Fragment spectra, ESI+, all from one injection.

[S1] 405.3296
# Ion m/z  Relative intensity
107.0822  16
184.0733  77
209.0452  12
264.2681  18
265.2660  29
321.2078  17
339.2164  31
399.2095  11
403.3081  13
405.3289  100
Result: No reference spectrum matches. No formula scored well. It comes off at 563 s.

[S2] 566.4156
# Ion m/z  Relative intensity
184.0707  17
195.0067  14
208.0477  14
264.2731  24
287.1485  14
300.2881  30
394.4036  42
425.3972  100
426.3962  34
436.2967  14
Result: Fragments: 425.3972 C27H53O3+, 394.4036 C26H52NO+, 300.2881 C18H38NO2+. Best ion formula, uncertain: C29H61NO7P+. It comes off at 575 s.

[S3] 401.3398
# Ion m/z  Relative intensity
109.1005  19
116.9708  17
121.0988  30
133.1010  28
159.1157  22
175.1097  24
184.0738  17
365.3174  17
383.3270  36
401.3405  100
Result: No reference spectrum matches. No formula scored well. Losses from the precursor: H2O to 383.3270, 2 H2O to 365.3174. Fragments with one fitting formula: 133.1010 C10H13+, 109.1005 C8H13+. It comes off at 575 s.

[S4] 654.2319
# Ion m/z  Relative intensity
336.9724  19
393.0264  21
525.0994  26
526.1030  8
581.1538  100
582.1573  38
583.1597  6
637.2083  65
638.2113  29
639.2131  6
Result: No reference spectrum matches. Tentative formulas, best first: C29H40N3O12S+ 0.12. It comes off at 581 s.

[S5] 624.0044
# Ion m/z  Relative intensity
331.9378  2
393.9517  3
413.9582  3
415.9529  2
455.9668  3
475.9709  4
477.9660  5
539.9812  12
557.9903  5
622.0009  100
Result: Likely inorganic or metal-containing ion. It comes off at 585 s.

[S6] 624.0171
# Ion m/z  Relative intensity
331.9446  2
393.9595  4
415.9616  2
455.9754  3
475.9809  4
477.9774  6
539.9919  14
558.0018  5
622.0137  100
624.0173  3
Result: Likely inorganic or metal-containing ion. It comes off at 587 s.

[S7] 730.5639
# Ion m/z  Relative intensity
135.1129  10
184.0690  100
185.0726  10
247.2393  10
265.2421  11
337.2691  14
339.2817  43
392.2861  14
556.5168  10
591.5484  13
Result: Best ion formula, uncertain: C41H79NO7P+. What was isolated is the M+2 isotope of that ion. It comes off at 594 s.

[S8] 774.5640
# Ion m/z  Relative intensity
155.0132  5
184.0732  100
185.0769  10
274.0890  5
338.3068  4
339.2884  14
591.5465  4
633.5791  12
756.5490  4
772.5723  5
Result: Fragment formulas: 633.5791 C41H77O4+, 339.2884 C21H39O3+. C42H81NO9P+; most likely C42H80NO9P as [M+H]+. No structure assigned. Likely class: Glycerophospholipids. It comes off at 598 s.

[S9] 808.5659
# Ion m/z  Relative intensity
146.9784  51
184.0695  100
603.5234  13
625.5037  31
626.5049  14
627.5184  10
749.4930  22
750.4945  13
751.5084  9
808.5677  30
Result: Best ion formula, uncertain: C42H83NO11P+. A better scan would help confirm this. It comes off at 611 s.

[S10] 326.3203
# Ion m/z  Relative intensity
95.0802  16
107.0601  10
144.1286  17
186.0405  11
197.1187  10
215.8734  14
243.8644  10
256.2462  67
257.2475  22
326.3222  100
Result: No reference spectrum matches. No formula scored well. It comes off at 624 s.

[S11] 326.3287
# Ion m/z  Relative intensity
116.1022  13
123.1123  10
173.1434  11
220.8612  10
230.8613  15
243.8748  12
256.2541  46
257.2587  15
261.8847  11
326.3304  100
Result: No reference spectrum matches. No formula scored well. It comes off at 625 s.

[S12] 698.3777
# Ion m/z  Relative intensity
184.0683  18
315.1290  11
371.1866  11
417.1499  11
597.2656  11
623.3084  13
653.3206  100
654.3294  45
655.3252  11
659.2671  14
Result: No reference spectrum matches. No formula scored well. Losses from the precursor: C2H7N to 653.3206. It comes off at 628 s.

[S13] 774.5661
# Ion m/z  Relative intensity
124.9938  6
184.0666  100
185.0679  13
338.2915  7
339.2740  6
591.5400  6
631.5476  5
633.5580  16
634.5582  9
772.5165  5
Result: Best ion formula, uncertain: C42H81NO9P+. It comes off at 641 s.

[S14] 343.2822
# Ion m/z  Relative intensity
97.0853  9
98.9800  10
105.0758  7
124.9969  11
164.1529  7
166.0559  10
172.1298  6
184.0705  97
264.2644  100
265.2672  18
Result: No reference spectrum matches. No formula scored well. It comes off at 644 s.

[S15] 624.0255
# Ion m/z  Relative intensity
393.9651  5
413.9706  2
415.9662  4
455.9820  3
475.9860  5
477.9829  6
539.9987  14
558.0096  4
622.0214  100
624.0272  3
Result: Likely inorganic or metal-containing ion. A better scan would help confirm this. It comes off at 651 s.

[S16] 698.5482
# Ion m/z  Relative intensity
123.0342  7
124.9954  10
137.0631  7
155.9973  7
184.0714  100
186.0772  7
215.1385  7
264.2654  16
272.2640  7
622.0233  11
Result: Tentatively the lipid PC O-32:2 (C40H78NO7P, [M+H-H2O]+). It comes off at 662 s.

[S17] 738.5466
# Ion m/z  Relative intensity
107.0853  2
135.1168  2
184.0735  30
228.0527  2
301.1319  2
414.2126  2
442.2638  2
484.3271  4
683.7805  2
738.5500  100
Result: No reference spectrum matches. No formula scored well. Fragments with one fitting formula: 135.1168 C10H15+, 107.0853 C8H11+. It comes off at 665 s.

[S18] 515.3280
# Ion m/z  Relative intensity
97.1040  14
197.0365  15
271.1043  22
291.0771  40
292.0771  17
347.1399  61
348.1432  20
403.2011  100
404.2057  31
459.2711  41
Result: Best ion formula, uncertain: C31H48O4P+. A better scan would help confirm this. It comes off at 667 s.

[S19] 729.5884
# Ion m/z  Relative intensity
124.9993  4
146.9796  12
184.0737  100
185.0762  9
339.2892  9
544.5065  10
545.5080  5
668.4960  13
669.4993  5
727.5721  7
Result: Tentatively the lipid SM 36:2;O2 (C41H81N2O6P, [M+H]+). It comes off at 668 s.

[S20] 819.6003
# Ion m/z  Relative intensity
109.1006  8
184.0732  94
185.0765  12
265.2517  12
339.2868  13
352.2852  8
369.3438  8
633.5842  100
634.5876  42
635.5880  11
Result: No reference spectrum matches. No formula scored well. Fragments with one fitting formula: 109.1006 C8H13+. It comes off at 674 s.

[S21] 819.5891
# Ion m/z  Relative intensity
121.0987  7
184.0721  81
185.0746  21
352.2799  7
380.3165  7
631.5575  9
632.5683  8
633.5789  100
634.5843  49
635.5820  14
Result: Tentatively the lipid PS 38:1 (C44H84NO10P, [M+H]+). What was isolated is the M+1 isotope of that ion. It comes off at 675 s.

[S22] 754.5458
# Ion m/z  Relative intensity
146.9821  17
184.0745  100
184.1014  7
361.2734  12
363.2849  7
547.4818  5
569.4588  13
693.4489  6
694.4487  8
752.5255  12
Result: Tentatively the lipid SM 36:6;O3 (C41H73N2O7P, [M+NH4]+). It comes off at 680 s.

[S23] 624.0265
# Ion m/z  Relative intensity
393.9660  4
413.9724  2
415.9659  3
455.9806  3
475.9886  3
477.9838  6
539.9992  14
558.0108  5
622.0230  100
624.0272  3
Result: Likely inorganic or metal-containing ion. A better scan would help confirm this. It comes off at 681 s.

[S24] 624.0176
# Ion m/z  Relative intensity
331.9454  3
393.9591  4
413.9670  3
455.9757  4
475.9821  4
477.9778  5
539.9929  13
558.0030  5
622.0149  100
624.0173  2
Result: Likely inorganic or metal-containing ion. It comes off at 683 s.

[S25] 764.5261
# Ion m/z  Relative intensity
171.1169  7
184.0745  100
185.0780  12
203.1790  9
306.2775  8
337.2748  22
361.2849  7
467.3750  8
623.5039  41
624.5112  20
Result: Fragment formulas: 623.5039 C41H67O4+, 306.2775 C20H36NO+, 203.1790 C15H23+, 171.1169 C13H15+. Best ion formula, uncertain: C43H75NO8P+. Likely class: Glycerophospholipids. It comes off at 691 s.

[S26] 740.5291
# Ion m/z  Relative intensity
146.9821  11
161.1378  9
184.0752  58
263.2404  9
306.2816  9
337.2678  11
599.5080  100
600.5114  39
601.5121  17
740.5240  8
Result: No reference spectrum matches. No formula scored well. Losses from the precursor: C2H8NO4P to 599.5080. Fragments with one fitting formula: 161.1378 C6H17N4O+. It comes off at 696 s.

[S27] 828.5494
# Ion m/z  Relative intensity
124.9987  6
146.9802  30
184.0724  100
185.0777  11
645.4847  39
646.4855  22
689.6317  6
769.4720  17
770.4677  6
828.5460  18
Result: Main product ions: 770.4677 C42H70NNaO8P+, 769.4720 C43H71NaO8P+, 646.4855 C37H70NNaO4P+, 146.9802 C2H5NaO4P+. Best ion formula, uncertain: C46H80NNaO8P+. Likely class: Glycerophospholipids. It comes off at 701 s.

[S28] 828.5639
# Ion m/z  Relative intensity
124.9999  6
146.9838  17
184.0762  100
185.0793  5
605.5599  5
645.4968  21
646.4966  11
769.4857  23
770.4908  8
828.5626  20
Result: Best ion formula, uncertain: C43H84NNaO10P+. Another ion of the same compound would help confirm this. It comes off at 703 s.

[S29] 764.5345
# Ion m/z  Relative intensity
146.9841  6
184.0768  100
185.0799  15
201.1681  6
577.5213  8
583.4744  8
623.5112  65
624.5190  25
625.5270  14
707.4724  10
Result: Best ion formula, uncertain: C40H79NO10P+. A better scan would help confirm this. It comes off at 708 s.

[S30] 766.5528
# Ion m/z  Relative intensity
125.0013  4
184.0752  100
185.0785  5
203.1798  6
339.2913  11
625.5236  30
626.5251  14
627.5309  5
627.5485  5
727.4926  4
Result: Best ion formula, uncertain: C40H81NO10P+. A better scan would help confirm this. It comes off at 725 s.

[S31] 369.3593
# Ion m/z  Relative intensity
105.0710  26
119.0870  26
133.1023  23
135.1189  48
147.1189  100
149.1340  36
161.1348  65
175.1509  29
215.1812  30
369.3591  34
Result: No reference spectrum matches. No formula scored well. It comes off at 727 s.

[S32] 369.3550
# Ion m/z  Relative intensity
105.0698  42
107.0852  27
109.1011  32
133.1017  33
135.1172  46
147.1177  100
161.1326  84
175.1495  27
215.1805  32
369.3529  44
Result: Fragment formulas: 161.1326 C12H17+, 135.1172 C10H15+, 133.1017 C10H13+, 105.0698 C8H9+. Ion formula C27H45+; adduct and structure open. Likely class: Steroids and steroid derivatives. It comes off at 728 s.

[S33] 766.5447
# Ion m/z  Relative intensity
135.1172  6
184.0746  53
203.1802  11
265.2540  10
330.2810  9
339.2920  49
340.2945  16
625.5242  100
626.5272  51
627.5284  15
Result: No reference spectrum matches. No formula scored well. Losses from the precursor: C2H8NO4P to 625.5242. Fragments with one fitting formula: 135.1172 C10H15+. It comes off at 728 s.

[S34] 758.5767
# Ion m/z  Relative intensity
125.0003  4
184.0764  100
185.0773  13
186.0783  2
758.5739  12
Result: Tentatively the lipid PC 34:2 (C42H80NO8P, [M+H]+). It comes off at 735 s.

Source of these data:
Source: Homo sapiens
Acquired on: maXis
Preparation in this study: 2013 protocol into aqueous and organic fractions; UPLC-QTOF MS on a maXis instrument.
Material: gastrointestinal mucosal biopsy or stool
Method: organic extract, maXis
Dataset: Human dataset
